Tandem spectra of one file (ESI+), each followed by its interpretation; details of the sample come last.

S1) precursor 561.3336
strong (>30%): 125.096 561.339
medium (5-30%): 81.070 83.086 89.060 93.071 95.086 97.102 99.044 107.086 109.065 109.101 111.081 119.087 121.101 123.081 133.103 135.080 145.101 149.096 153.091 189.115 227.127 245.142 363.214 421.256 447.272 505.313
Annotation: Low-mass fragments fit 149.096 C10H13O+, 145.101 C11H13+, 135.080 C9H11O+, 121.101 C9H13+, 111.081 C7H11O+, 109.101 C8H13+, 109.065 C7H9O+, 107.086 C8H11+, 99.044 C5H7O2+, 97.102 C7H13+, 95.086 C7H11+, 89.060 C4H9O2+, 83.086 C6H11+, 81.070 C6H9+. Formula: undetermined. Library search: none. It comes off at 5.0 min.

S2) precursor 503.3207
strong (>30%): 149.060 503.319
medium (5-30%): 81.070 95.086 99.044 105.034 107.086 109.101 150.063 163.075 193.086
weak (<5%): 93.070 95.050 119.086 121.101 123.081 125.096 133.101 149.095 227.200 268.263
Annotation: Low-mass fragments fit 109.101 C8H13+, 107.086 C8H11+, 99.044 C5H7O2+, 95.086 C7H11+, 81.070 C6H9+. Formula: undetermined. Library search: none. It comes off at 5.1 min.

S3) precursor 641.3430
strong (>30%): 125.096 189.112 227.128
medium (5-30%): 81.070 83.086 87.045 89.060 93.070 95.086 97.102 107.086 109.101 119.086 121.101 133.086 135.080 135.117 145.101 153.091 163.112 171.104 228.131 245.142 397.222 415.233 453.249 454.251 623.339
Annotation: Low-mass fragments fit 163.112 C11H15O+, 145.101 C11H13+, 135.117 C10H15+, 135.080 C9H11O+, 133.086 C6H13O3+, 121.101 C9H13+, 119.086 C9H11+, 109.101 C8H13+, 107.086 C8H11+, 97.102 C7H13+, 95.086 C7H11+, 93.070 C7H9+, 89.060 C4H9O2+, 87.045 C4H7O2+, 83.086 C6H11+, 81.070 C6H9+. Formula candidates: C35H49N2O9+ 0.24. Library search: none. It comes off at 5.1 min.

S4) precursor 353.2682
strong (>30%): 81.070 [C6H9+] 93.070 [C7H9+] 95.086 [C7H11+] 107.086 [C8H11+] 109.101 [C8H13+] 121.101 [C9H13+] 135.117 [C10H15+] 149.132 [C11H17+] 243.210 [C18H27+] 261.221 [C18H29O+]
medium (5-30%): 79.056 83.086 [C6H11+] 91.055 [C7H7+] 97.102 [C7H13+] 99.081 [C6H11O+] 105.070 [C8H9+] 111.081 [C7H11O+] 119.086 [C9H11+] 123.117 [C9H15+] 131.087 133.101 [C10H13+] 145.101 [C11H13+] 147.117 [C11H15+] 159.117 [C12H15+] 161.132 [C12H17+] 163.148 [C12H19+] 173.135 262.224
Annotation: Tentatively the lipid MG 18:3 (C21H36O4, [M+H]+). It comes off at 5.1 min.

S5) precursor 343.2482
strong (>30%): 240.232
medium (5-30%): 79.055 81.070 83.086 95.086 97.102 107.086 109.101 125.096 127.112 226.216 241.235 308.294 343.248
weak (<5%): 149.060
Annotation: The ion is C19H35O5+. A better scan would help confirm this. Some main peaks are unassigned, so the spectrum may be mixed. It comes off at 5.0 min.

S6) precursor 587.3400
strong (>30%): 97.102 [C7H13+] 109.101 [C8H13+] 125.096 189.112 [C9H17O4+] 227.128 [C12H19O4+] 399.238 [C21H35O7+]
medium (5-30%): 81.070 [C6H9+] 83.086 [C6H11+] 89.060 [C4H9O2+] 93.070 [C7H9+] 95.086 [C7H11+] 107.086 [C8H11+] 111.081 [C7H11O+] 123.081 133.101 [C10H13+] 135.080 [C9H11O+] 153.091 [C9H13O2+] 171.104 175.099 213.112 [C11H17O4+] 228.131 245.138 [C12H21O5+] 383.205 [C20H31O7+] 397.222 [C21H33O7+] 400.242 401.226 415.232 [C21H35O8+] 569.331 [C30H49O10+]
Annotation: Best ion formula, uncertain: C30H51O11+. It comes off at 5.0 min.

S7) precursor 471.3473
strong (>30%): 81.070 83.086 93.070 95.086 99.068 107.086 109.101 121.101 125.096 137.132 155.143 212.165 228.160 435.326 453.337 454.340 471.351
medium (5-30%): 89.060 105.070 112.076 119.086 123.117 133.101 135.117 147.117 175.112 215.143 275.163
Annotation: Neutral losses: H2O to 453.337, 2 H2O to 435.326. Low-mass fragments fit 155.143 C10H19O+, 147.117 C11H15+, 137.132 C10H17+, 135.117 C10H15+, 133.101 C10H13+, 123.117 C9H15+, 121.101 C9H13+, 119.086 C9H11+, 112.076 C6H10NO+, 109.101 C8H13+, 107.086 C8H11+, 105.070 C8H9+, 95.086 C7H11+, 93.070 C7H9+, 89.060 C4H9O2+, 83.086 C6H11+, 81.070 C6H9+. Formula: undetermined. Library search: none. It comes off at 5.1 min.

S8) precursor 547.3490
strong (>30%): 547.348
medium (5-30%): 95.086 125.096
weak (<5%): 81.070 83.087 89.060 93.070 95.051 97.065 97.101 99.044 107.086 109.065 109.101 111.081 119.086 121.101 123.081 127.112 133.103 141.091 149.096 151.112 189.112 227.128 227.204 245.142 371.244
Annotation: Low-mass fragments fit 151.112 C10H15O+, 149.096 C10H13O+, 141.091 C8H13O2+, 127.112 C8H15O+, 121.101 C9H13+, 119.086 C9H11+, 111.081 C7H11O+, 109.101 C8H13+, 109.065 C7H9O+, 107.086 C8H11+, 99.044 C5H7O2+, 97.101 C7H13+, 97.065 C6H9O+, 95.086 C7H11+, 93.070 C7H9+, 89.060 C4H9O2+, 81.070 C6H9+. Formula candidates: C29H47N4O6+ 0.17; C28H51O10+ 0.15; C27H52N2O7P+ 0.11. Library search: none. It comes off at 5.1 min.

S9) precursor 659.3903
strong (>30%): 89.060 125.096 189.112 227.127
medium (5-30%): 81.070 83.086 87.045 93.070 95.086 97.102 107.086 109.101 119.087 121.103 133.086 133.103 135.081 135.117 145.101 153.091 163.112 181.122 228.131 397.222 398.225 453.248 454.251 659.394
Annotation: Low-mass fragments fit 163.112 C11H15O+, 145.101 C11H13+, 135.117 C10H15+, 135.081 C9H11O+, 133.086 C6H13O3+, 109.101 C8H13+, 107.086 C8H11+, 97.102 C7H13+, 95.086 C7H11+, 93.070 C7H9+, 89.060 C4H9O2+, 87.045 C4H7O2+, 83.086 C6H11+, 81.070 C6H9+. Formula: undetermined. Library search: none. It comes off at 5.1 min.

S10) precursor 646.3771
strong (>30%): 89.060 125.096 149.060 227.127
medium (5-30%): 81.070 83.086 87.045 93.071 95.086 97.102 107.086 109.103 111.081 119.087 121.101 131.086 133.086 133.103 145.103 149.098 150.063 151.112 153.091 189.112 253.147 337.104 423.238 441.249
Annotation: Low-mass fragments fit 151.112 C10H15O+, 133.086 C6H13O3+, 131.086 C10H11+, 121.101 C9H13+, 111.081 C7H11O+, 107.086 C8H11+, 97.102 C7H13+, 95.086 C7H11+, 89.060 C4H9O2+, 87.045 C4H7O2+, 83.086 C6H11+, 81.070 C6H9+. Formula: undetermined. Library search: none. It comes off at 5.0 min.

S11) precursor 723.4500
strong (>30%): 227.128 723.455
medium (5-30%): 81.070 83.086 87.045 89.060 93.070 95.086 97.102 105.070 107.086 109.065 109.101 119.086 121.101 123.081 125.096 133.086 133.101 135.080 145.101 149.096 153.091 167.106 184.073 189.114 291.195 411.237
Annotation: Low-mass fragments fit 149.096 C10H13O+, 145.101 C11H13+, 135.080 C9H11O+, 133.101 C10H13+, 133.086 C6H13O3+, 121.101 C9H13+, 119.086 C9H11+, 109.101 C8H13+, 109.065 C7H9O+, 107.086 C8H11+, 105.070 C8H9+, 97.102 C7H13+, 95.086 C7H11+, 93.070 C7H9+, 89.060 C4H9O2+, 87.045 C4H7O2+, 83.086 C6H11+, 81.070 C6H9+. Formula: undetermined. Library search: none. It comes off at 5.1 min.

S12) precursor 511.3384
strong (>30%): 511.340 [precursor]
medium (5-30%): 81.070 [C6H9+] 93.070 [C7H9+] 95.086 [C7H11+] 97.102 [C7H13+] 99.044 [C5H7O2+] 107.086 [C8H11+] 109.065 [C7H9O+] 109.101 [C8H13+] 119.086 [C9H11+] 121.101 [C9H13+] 123.081 125.096 127.112 [C8H15O+] 133.101 [C10H13+] 151.112 [C10H15O+] 467.261
weak (<5%): 85.065 [C5H9O+] 95.050 [C6H7O+] 97.065 [C6H9O+] 111.081 [C7H11O+] 135.119 145.101 [C11H13+] 147.117 [C11H15+] 149.096 [C10H13O+] 155.107 [C9H15O2+] 209.153 [C13H21O2+] 227.131
Annotation: Best ion formula, uncertain: C30H48NaO5+. It comes off at 5.1 min.

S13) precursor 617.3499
strong (>30%): 81.071 89.060 [C4H9O2+] 95.086 [C7H11+] 97.102 [C7H13+] 107.086 [C8H11+] 109.101 [C8H13+] 121.101 [C9H13+] 125.096 189.112 [C9H17O4+] 227.127 [C12H19O4+] 411.239 [C22H35O7+] 429.248 [C22H37O8+]
medium (5-30%): 83.086 [C6H11+] 93.070 [C7H9+] 99.045 [C5H7O2+] 109.066 111.082 123.081 133.086 [C6H13O3+] 133.103 139.113 149.096 [C10H13O+] 151.112 [C10H15O+] 153.093 171.104 203.131 241.147 245.142
Annotation: Best ion formula, uncertain: C31H53O12+. It comes off at 5.0 min.

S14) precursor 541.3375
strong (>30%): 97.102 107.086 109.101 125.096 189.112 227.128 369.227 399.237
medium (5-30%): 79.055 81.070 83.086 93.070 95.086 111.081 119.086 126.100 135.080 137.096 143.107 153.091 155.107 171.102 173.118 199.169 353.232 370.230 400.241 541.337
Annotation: Formula candidates: C29H49O9+ 0.75. If C29H49O9+: peaks explained: 399.237 C21H35O7+, 369.227 C20H33O6+, 353.232 C20H33O5+, 227.128 C12H19O4+, 199.169 C12H23O2+, 189.112 C9H17O4+, 173.118 C9H17O3+, 171.102 C9H15O3+, 155.107 C9H15O2+, 153.091 C9H13O2+, 143.107 C8H15O2+, 137.096 C9H13O+, 135.080 C9H11O+, 119.086 C9H11+, 111.081 C7H11O+, 109.101 C8H13+, 107.086 C8H11+, 97.102 C7H13+, 95.086 C7H11+, 93.070 C7H9+, 83.086 C6H11+, 81.070 C6H9+, 79.055 C6H7+. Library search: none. It comes off at 5.1 min.

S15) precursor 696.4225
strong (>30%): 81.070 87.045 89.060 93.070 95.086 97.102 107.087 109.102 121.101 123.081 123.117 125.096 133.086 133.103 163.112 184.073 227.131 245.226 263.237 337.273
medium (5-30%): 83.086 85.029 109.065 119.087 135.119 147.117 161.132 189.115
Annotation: Low-mass fragments fit 163.112 C11H15O+, 161.132 C12H17+, 147.117 C11H15+, 133.086 C6H13O3+, 123.117 C9H15+, 121.101 C9H13+, 109.102 C8H13+, 109.065 C7H9O+, 97.102 C7H13+, 95.086 C7H11+, 93.070 C7H9+, 89.060 C4H9O2+, 87.045 C4H7O2+, 85.029 C4H5O2+, 83.086 C6H11+, 81.070 C6H9+. Formula: undetermined. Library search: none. It comes off at 5.0 min.

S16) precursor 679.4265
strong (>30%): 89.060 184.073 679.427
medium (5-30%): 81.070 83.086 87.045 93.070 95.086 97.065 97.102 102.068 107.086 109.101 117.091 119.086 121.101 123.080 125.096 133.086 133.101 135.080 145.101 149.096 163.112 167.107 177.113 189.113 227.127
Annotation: Low-mass fragments fit 163.112 C11H15O+, 149.096 C10H13O+, 145.101 C11H13+, 135.080 C9H11O+, 133.101 C10H13+, 133.086 C6H13O3+, 121.101 C9H13+, 119.086 C9H11+, 117.091 C6H13O2+, 109.101 C8H13+, 107.086 C8H11+, 97.102 C7H13+, 97.065 C6H9O+, 95.086 C7H11+, 93.070 C7H9+, 89.060 C4H9O2+, 87.045 C4H7O2+, 83.086 C6H11+, 81.070 C6H9+. Formula: undetermined. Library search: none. It comes off at 5.1 min.

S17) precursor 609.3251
strong (>30%): 609.323 [precursor]
medium (5-30%): 81.070 [C6H9+] 83.086 [C6H11+] 87.045 [C4H7O2+] 89.060 [C4H9O2+] 93.070 [C7H9+] 95.086 [C7H11+] 97.102 [C7H13+] 107.086 [C8H11+] 109.065 [C7H9O+] 109.101 [C8H13+] 119.086 [C9H11+] 121.101 [C9H13+] 123.081 125.096 133.086 [C6H13O3+] 133.101 [C10H13+] 189.115 195.099 [C9H16NaO3+] 211.094 [C9H16NaO4+] 227.127 [C12H19O4+] 421.219 [C21H34NaO7+] 422.222 437.212
weak (<5%): 95.050 [C6H7O+] 99.044 [C5H7O2+] 135.080 [C9H11O+] 149.096 [C10H13O+]
Annotation: Best ion formula, uncertain: C30H50NaO11+. It comes off at 5.1 min.

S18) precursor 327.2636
strong (>30%): 226.216 [C14H28NO+] 268.263 [C17H34NO+]
medium (5-30%): 127.087 [C6H11N2O+] 128.071 [C6H10NO2+] 145.097 [C6H13N2O2+] 227.220 327.264 [precursor]
weak (<5%): 81.070 95.086 [C7H11+] 269.266 299.269 [C17H35N2O2+]
Annotation: Likely formula C18H34N2O3 ([M+H]+, ion C18H35N2O3+). It comes off at 5.0 min.

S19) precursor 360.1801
strong (>30%): 106.050 149.060 [C9H9O2+]
medium (5-30%): 95.086 [C7H11+] 105.034 [C7H5O+] 150.063
weak (<5%): 81.070 88.040 93.070 107.086 [C8H11+] 109.101 [C8H13+] 121.103 125.096 149.132 [C11H17+]
Annotation: Best ion formula, uncertain: C20H26NO5+. A better scan would help confirm this. It comes off at 5.1 min.

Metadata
Listed for the study as a whole: Homo sapiens, environmental samples
Instrument: Orbitrap (Q-Exactive)
Preparation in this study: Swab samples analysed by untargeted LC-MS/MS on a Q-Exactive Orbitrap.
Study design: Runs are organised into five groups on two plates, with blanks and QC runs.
Sample: material: swab
MassIVE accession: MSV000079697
